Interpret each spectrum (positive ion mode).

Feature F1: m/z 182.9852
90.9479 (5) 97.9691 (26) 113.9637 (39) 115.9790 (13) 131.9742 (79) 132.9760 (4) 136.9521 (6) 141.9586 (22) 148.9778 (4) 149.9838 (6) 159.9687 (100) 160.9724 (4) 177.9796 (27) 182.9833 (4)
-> Likely inorganic or metal-containing ion. Estimated probability 0.80. Retention time: 11.1 min.

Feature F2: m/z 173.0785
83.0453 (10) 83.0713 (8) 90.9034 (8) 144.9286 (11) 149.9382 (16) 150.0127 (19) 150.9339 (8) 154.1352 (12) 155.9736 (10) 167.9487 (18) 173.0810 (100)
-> Likely inorganic or metal-containing ion. This scan alone may not settle the call. Estimated probability 0.78. Retention time: 11.5 min.

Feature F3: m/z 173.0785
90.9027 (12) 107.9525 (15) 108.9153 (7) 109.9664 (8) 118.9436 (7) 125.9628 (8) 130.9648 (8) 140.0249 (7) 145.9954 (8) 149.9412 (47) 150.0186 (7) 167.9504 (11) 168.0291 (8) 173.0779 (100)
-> Ion formula probably C6H14NaO4+. This scan alone may not settle the call. Retention time: 11.3 min.

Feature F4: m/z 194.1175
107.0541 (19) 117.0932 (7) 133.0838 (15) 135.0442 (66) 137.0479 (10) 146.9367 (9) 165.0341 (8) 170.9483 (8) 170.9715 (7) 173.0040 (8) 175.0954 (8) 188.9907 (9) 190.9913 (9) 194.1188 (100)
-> Ion formula probably C11H16NO2+. Retention time: 11.1 min.

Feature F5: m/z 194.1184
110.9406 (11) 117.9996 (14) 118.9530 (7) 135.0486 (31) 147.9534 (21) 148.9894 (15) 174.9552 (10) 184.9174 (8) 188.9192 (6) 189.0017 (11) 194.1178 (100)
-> Composition C11H16NO2+; not identified further. This scan alone may not settle the call. Retention time: 11.1 min.

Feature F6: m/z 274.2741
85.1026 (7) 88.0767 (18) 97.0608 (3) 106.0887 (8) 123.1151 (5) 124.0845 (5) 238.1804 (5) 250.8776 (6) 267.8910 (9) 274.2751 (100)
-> Ion formula probably C16H36NO2+. This scan alone may not settle the call. Retention time: 11.6 min.

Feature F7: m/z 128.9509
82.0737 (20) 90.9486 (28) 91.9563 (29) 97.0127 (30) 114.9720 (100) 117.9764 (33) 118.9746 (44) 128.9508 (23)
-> Ion formula probably C2H3Cl2O2+. This scan alone may not settle the call. Some main peaks are unassigned, so the spectrum may be mixed. Retention time: 11.1 min.

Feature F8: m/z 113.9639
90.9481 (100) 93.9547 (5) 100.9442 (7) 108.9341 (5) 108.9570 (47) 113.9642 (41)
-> Probably not a sample metabolite as such: iron adduct ion, FeC2H4NO+. Estimated probability 0.97. Retention time: 11.1 min.

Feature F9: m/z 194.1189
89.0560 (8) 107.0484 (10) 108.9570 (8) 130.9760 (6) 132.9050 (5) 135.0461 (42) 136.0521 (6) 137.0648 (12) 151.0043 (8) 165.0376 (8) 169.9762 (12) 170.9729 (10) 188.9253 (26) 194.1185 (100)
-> Composition C11H16NO2+; not identified further. This scan alone may not settle the call. Some main peaks are unassigned, so the spectrum may be mixed. Retention time: 11.1 min.

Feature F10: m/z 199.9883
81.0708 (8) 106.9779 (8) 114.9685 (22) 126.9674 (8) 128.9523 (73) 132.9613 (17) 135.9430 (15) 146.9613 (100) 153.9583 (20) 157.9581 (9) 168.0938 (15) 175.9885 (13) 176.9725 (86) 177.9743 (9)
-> Likely inorganic or metal-containing ion. Estimated probability 0.80. Retention time: 11.3 min.

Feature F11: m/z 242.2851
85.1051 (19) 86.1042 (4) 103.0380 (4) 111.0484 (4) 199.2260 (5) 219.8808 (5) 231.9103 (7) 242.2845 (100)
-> Ion formula probably C16H36N+. Retention time: 11.7 min.

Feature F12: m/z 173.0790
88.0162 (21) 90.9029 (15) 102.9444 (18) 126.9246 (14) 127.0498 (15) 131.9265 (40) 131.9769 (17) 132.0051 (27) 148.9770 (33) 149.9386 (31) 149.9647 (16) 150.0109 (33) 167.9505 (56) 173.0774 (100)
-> Ion formula probably C6H14NaO4+. This scan alone may not settle the call. Some main peaks are unassigned, so the spectrum may be mixed. Retention time: 11.1 min.

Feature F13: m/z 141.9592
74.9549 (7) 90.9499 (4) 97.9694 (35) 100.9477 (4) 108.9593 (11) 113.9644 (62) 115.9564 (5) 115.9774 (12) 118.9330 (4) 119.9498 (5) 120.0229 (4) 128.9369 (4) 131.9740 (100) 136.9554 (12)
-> Likely inorganic or metal-containing ion. Estimated probability 0.80. Retention time: 11.1 min.

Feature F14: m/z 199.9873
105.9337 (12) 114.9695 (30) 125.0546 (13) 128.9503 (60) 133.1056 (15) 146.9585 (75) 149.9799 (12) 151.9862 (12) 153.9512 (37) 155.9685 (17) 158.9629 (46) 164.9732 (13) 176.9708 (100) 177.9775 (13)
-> Likely inorganic or metal-containing ion. Estimated probability 0.80. Retention time: 11.3 min.

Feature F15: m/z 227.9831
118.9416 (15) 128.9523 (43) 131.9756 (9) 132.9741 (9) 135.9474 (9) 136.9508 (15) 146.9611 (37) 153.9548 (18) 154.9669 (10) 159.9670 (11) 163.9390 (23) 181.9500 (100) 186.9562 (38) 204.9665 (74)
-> Likely inorganic or metal-containing ion. Estimated probability 0.80. Retention time: 11.2 min.

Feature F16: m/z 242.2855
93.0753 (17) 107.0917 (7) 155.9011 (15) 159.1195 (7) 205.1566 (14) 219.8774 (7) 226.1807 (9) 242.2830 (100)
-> Ion formula probably C16H36N+. This scan alone may not settle the call. Retention time: 11.7 min.

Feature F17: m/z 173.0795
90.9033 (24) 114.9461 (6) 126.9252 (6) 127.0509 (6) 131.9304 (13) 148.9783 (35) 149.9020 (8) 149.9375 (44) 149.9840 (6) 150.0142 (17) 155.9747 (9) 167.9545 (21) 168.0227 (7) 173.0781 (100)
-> Ion formula probably C6H14NaO4+. This scan alone may not settle the call. Some main peaks are unassigned, so the spectrum may be mixed. Retention time: 11.3 min.

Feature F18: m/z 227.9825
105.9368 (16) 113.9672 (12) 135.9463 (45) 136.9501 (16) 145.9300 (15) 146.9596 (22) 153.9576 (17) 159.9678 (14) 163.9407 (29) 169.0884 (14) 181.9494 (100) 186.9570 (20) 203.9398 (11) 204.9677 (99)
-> Likely inorganic or metal-containing ion. Estimated probability 0.80. Retention time: 11.2 min.

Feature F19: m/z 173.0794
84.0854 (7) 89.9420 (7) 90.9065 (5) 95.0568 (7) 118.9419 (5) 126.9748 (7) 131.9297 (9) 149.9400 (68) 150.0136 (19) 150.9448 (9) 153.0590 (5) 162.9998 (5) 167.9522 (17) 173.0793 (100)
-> Ion formula probably C6H14NaO4+. This scan alone may not settle the call. Some main peaks are unassigned, so the spectrum may be mixed. Retention time: 11.3 min.

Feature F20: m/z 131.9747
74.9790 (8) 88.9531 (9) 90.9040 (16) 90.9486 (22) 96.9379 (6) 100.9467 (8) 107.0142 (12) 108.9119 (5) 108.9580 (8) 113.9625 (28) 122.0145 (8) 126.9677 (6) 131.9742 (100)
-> Likely inorganic or metal-containing ion. This scan alone may not settle the call. Estimated probability 0.78. Retention time: 11.2 min.

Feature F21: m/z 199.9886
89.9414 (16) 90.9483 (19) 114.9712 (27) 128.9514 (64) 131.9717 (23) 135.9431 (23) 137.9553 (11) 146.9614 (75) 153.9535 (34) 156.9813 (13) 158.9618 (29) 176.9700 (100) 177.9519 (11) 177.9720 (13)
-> Likely inorganic or metal-containing ion. Estimated probability 0.80. Retention time: 11.3 min.

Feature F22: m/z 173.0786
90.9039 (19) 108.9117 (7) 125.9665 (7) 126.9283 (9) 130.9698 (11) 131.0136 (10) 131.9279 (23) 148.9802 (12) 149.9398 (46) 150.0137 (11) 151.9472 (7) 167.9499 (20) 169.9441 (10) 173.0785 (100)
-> Ion formula probably C6H14NaO4+. This scan alone may not settle the call. Some main peaks are unassigned, so the spectrum may be mixed. Retention time: 11.3 min.

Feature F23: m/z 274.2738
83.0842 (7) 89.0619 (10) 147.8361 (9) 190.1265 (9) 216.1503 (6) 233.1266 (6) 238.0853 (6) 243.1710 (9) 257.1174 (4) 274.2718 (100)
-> Ion formula probably C16H36NO2+. This scan alone may not settle the call. Retention time: 11.6 min.

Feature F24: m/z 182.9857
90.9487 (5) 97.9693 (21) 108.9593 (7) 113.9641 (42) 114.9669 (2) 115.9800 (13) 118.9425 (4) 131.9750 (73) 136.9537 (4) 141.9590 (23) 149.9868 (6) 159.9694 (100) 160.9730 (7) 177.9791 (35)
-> Likely inorganic or metal-containing ion. Estimated probability 0.80. Retention time: 11.1 min.

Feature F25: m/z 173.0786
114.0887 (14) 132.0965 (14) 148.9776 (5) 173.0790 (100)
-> Likely inorganic or metal-containing ion. This scan alone may not settle the call. Estimated probability 0.69. Retention time: 11.7 min.

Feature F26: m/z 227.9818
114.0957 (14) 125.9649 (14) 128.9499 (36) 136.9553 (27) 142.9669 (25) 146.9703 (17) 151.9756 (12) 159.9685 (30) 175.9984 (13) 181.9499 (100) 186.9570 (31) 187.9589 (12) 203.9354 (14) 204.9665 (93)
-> Likely inorganic or metal-containing ion. This scan alone may not settle the call. Estimated probability 0.76. Retention time: 11.3 min.

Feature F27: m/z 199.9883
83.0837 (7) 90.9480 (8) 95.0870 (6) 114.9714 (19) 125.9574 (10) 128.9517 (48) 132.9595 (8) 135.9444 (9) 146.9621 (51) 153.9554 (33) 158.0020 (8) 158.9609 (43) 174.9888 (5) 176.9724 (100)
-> Likely inorganic or metal-containing ion. Estimated probability 0.80. Retention time: 11.3 min.

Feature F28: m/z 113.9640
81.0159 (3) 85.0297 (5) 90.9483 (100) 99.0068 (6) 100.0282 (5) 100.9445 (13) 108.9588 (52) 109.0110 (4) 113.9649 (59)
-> Likely inorganic or metal-containing ion. Estimated probability 0.80. Retention time: 11.1 min.

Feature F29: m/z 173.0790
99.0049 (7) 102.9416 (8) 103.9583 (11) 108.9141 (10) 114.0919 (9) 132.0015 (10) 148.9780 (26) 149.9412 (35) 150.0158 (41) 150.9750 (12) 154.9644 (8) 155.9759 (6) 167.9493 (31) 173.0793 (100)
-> Ion formula probably C6H14NaO4+. This scan alone may not settle the call. Some main peaks are unassigned, so the spectrum may be mixed. Retention time: 11.2 min.

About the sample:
Acquired on: maXis
Study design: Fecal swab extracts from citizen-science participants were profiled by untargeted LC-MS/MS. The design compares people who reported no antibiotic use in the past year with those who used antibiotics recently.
Method: RP C18 LC-MS/MS positive, maXis qTOF
Run type: blank
Study: AMG 500 antibiotics 09222016
